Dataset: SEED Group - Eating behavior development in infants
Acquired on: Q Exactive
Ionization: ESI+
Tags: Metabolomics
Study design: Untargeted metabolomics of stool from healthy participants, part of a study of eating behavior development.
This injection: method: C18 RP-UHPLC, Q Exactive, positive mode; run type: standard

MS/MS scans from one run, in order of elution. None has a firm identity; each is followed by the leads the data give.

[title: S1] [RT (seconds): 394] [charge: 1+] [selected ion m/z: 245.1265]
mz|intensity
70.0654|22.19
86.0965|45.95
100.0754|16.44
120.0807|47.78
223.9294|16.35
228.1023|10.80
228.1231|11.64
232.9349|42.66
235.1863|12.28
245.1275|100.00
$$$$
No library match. Formula: undetermined. Small ions: 120.0807 C8H10N+, 86.0965 C5H12N+, 70.0654 C4H8N+. Often a marker: 120.0807 (phenylalanine immonium), 86.0965 (leucine or isoleucine immonium), 70.0654 (proline immonium); isomers are possible.

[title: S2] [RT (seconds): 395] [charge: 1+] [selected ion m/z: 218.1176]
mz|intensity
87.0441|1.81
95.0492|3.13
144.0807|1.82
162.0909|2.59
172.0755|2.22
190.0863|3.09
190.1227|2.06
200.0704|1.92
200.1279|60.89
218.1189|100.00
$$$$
Tentative composition C13H16NO2+. The call may need more than this one scan.

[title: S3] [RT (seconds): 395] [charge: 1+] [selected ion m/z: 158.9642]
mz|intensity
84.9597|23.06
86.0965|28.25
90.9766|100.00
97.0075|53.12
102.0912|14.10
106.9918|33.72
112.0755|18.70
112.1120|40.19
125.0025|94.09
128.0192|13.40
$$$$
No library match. Formula: undetermined.
